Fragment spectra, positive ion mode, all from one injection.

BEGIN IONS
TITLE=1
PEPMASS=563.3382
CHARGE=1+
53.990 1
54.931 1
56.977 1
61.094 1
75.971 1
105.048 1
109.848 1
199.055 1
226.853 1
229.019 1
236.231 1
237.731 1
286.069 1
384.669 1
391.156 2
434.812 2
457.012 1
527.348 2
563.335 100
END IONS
The ion is C26H52NaO11+. Another ion of the same compound would help confirm this. Retention time: 8.3 min.

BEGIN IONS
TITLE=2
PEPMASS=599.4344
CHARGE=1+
55.975 6
59.049 98 C3H7O+
60.065 7
73.990 8
81.988 7
99.079 9 C6H11O+
115.075 26 C6H11O2+
117.090 100 C6H13O2+
127.125 7
129.026 7
133.100 8 C10H13+
173.048 8
175.132 27 C9H19O3+
233.000 7
261.267 8
318.110 8
436.320 8
482.296 8
535.570 10
539.585 8
543.251 8
556.583 8
575.053 8
575.131 8
595.537 7
END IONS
[M+H]+ of C30H62O11; best candidate, uncertain: PPG (10), CC(O)COC(C)COC(C)COC(C)COC(C)COC(C)COC(C)COC(C)COC(C)COC(C)CO. Confidence 0.52. Retention time: 8.3 min.
Ranked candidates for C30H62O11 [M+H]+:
PPG (10), CC(O)COC(C)COC(C)COC(C)COC(C)COC(C)COC(C)COC(C)COC(C)COC(C)CO (0.52)
CC(O)COC(C)COC(C)COC(C)COC(C)COCC(C)OCC(C)OCC(C)OCC(C)OCC(C)O (0.20)
other (0.28)

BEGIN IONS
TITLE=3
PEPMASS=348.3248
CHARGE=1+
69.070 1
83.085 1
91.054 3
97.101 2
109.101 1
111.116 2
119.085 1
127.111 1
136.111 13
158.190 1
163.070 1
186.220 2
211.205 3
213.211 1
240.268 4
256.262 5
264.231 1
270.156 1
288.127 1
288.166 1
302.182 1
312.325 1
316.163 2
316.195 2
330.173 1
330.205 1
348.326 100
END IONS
Ranked ion formulas (unconfirmed): C23H42NO+, score 0.74. Top candidate: [M+H]+ of C23H41NO. If C23H42NO+: peaks explained: 264.231 C17H30NO+, 256.262 C16H34NO+, 240.268 C16H34N+, 211.205 C14H27O+, 186.220 C12H28N+, 158.190 C10H24N+, 136.111 C9H14N+, 127.111 C8H15O+, 119.085 C9H11+, 111.116 C8H15+, 109.101 C8H13+, 97.101 C7H13+, 91.054 C7H7+, 83.085 C6H11+, 69.070 C5H9+. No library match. Retention time: 8.4 min.

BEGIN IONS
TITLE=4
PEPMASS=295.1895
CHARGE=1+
83.085 5 C6H11+
85.028 30 C4H5O2+
101.023 17 C4H5O3+
121.100 5 C9H13+
133.100 5 C10H13+
139.111 17 C9H15O+
161.095 6 C11H13O+
165.054 5 C9H9O3+
175.111 15 C12H15O+
179.106 7 C11H15O2+
193.121 25 C12H17O2+
195.173 6 C13H23O+
203.106 13
221.116 100 C13H17O3+ loss of C4H10O
239.126 44 C13H19O4+ loss of C4H8
249.183 6 C16H25O2+ loss of CH2O2
277.179 5 C17H25O3+ loss of H2O
295.191 20 precursor
END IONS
Ion C17H27O4+, likely [M+H]+ of C17H26O4; structure open. Confidence 0.86. Retention time: 8.4 min.

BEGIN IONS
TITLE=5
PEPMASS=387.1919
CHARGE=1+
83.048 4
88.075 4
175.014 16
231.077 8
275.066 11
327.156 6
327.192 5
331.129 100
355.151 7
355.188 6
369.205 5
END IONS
Tentative composition C21H27N2O5+. A better scan would help confirm this. Retention time: 8.5 min.

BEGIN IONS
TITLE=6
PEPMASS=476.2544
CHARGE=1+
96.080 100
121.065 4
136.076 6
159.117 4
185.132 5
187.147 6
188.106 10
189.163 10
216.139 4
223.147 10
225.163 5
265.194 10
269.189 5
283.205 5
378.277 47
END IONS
Neutral losses: H3PO4 to 378.277. Small ions: 96.080 C6H10N+. No formula scored well. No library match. Retention time: 8.5 min.

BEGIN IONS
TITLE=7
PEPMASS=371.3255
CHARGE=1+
268.262 100 C17H34NO+
298.270 4
END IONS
The ion is C21H43N2O3+. A better scan would help confirm this. Confidence 0.97. Retention time: 8.5 min.

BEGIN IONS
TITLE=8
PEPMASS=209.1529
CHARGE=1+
85.028 2 C4H5O2+
107.085 1 C8H11+
121.101 1 C9H13+ loss of C4H8O2
135.079 1 C9H11O+ loss of C4H10O
135.116 1 C10H15+ loss of C3H6O2
149.059 1
149.095 2 C10H13O+ loss of C3H8O
149.131 1 C11H17+ loss of C2H4O2
153.090 2 C9H13O2+ loss of C4H8
163.111 1 C11H15O+ loss of C2H6O
173.095 1
177.090 1
181.100 2
181.121 1 C11H17O2+ loss of C2H4
191.105 1
191.142 1 C13H19O+ loss of H2O
194.108 1
209.152 100 precursor
END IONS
Ion C13H21O2+, likely [M+H]+ of C13H20O2; structure open. Confidence 0.83. Retention time: 8.5 min.

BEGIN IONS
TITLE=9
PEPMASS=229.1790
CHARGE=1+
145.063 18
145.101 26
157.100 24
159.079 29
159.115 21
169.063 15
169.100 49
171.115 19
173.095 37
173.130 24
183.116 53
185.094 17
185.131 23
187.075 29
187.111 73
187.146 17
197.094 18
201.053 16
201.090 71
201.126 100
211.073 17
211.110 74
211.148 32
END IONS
The ion is C13H25O3+. A better scan would help confirm this. Retention time: 8.5 min.

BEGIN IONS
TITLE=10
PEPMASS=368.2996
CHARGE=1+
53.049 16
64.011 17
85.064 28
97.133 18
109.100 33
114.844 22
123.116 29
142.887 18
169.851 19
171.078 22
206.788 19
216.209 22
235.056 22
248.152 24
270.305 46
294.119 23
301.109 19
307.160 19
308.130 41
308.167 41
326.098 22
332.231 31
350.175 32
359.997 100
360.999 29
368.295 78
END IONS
Tentative composition C18H42NO6+. Another ion of the same compound would help confirm this. Retention time: 8.5 min.

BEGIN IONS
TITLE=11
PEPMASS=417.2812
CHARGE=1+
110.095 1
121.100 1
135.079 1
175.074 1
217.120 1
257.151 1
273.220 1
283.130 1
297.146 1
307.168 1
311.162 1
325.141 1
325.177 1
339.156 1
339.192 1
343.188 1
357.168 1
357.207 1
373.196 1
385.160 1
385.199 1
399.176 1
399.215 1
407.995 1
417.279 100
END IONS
The ion is C20H42NaO7+. Another ion of the same compound would help confirm this. Retention time: 8.6 min.

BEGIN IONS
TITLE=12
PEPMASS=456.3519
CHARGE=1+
58.951 6
60.060 8
63.953 6
67.011 8
71.085 25 C5H11+
76.975 7
79.001 8
79.081 7
89.059 100 C4H9O2+
119.027 7
133.085 75 C6H13O3+
149.093 7
155.038 8
177.111 22 C8H17O4+
201.185 9
203.048 7
204.205 8
210.138 8
222.983 7
223.071 7
229.753 7
248.036 8
285.981 7
308.747 8
420.158 8
447.842 9
END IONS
Ion C22H50NO8+, likely [M+NH4]+ of C22H46O8; structure open. Class: Organooxygen compounds. A better scan would help confirm this. Confidence 0.93. Retention time: 8.6 min.
Ranked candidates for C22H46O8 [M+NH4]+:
CCCCCCCCOCCOCCOCCOCCOCCOCCOCCO (0.43)
CCCCC(CC)COCCOCCOCCOCCOCCOCCOCCO (0.08)
other (0.49)

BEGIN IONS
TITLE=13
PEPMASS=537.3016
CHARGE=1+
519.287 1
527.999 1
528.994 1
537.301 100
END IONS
Tentative composition C27H46NaO9+. Retention time: 8.6 min.

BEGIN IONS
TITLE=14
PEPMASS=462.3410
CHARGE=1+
95.084 2 C7H11+
104.106 37 C5H14NO+
109.063 2 C7H9O+
132.101 12 C6H14NO2+
165.089 2
191.104 2
304.222 2
334.231 2
412.208 2
430.180 2
430.220 2
444.241 2
455.994 4
462.338 100 precursor
END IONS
Likely LDGCC 14:0, CCCCCCCCCCCCCC(=O)OCC(O)COC(OCC[N+](C)(C)C)C(=O)[O-] or a close isomer (C24H47NO7, [M+H]+). Confidence 0.75. Retention time: 8.7 min.
Ranked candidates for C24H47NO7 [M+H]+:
LDGCC 14:0, CCCCCCCCCCCCCC(=O)OCC(O)COC(OCC[N+](C)(C)C)C(=O)[O-] (0.31)
other (0.69)

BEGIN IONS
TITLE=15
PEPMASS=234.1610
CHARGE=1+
69.069 2 C5H9+
81.069 3 C6H9+
83.085 8 C6H11+
86.059 1 C4H8NO+
93.069 1 C7H9+
95.085 2 C7H11+
97.064 3 C6H9O+
97.100 7 C7H13+
100.075 5 C5H10NO+
107.085 4 C8H11+
109.100 2 C8H13+
111.080 4 C7H11O+
114.090 6 C6H12NO+
121.100 4 C9H13+
123.116 2 C9H15+
125.095 3 C8H13O+
128.106 4 C7H14NO+
135.116 2
139.111 2
139.147 2 C10H19+ loss of C2H6ClNO
142.122 2 C8H16NO+ loss of C4H9Cl
163.147 21
181.158 13
190.040 1
198.184 19 C12H24NO+ loss of HCl
214.039 1
222.046 1
234.160 100 precursor
END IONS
Tentative composition C12H25ClNO+. Confidence 0.79. Retention time: 8.7 min.

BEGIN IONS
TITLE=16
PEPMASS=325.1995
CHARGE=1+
57.069 9 C4H9+
109.100 9 C8H13+
139.074 13 C8H11O2+
149.131 9 C11H17+
151.147 11 C11H19+
153.053 13 C8H9O3+
167.069 16 C9H11O3+
167.142 7 C11H19O+
183.064 5 C9H11O4+
191.105 7 C12H15O2+
193.085 7 C11H13O3+
195.137 100 C12H19O2+
209.116 13 C12H17O3+
213.074 4 C10H13O5+
219.099 5
223.132 13 C13H19O3+
237.110 52 C13H17O4+ loss of C5H12O
251.144 8
255.168 5
265.121 8
265.176 8
269.136 31 C14H21O5+ loss of C4H8
275.163 10 C17H23O3+ loss of CH6O2
279.194 21 C17H27O3+ loss of CH2O2
283.131 5
293.175 19
297.148 5
307.169 6
END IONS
Ion C18H29O5+, likely [M+H]+ of C18H28O5; structure open. Confidence 0.82. Retention time: 8.7 min.

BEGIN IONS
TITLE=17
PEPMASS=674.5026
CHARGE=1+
52.925 5
59.049 74 C3H7O+
73.065 16 C4H9O+
84.914 6
115.075 17 C6H11O2+
117.054 11 C5H9O3+
117.090 100 C6H13O2+
119.961 5
125.850 5
135.101 6 C6H15O3+
145.084 29 C7H13O3+
175.132 15 C9H19O3+
225.091 6
233.174 6 C12H25O4+
279.899 7
305.966 5
331.165 6
517.420 7
528.141 6
END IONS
Likely PPG (11), CC(O)COC(C)COC(C)COC(C)COC(C)COC(C)COC(C)COC(C)COC(C)COC(C)COC(C)CO (C33H68O12, [M+NH4]+). Class: Organooxygen compounds. Confidence 0.79. Retention time: 8.7 min.
Ranked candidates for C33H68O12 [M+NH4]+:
PPG (11), CC(O)COC(C)COC(C)COC(C)COC(C)COC(C)COC(C)COC(C)COC(C)COC(C)COC(C)CO (0.79)
other (0.21)

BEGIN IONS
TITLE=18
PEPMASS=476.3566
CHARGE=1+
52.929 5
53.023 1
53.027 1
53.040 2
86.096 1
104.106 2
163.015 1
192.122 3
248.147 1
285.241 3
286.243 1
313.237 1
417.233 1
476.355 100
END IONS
Tentative composition C25H50NO7+. A better scan would help confirm this. Retention time: 8.8 min.

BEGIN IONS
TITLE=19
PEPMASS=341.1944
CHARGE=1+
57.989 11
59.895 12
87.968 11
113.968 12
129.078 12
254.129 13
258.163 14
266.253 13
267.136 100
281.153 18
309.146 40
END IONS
The ion is C18H29O6+. A better scan would help confirm this. Retention time: 8.9 min.

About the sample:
Source given for the study: environmental samples
MS platform: LTQ Orbitrap Elite
Material: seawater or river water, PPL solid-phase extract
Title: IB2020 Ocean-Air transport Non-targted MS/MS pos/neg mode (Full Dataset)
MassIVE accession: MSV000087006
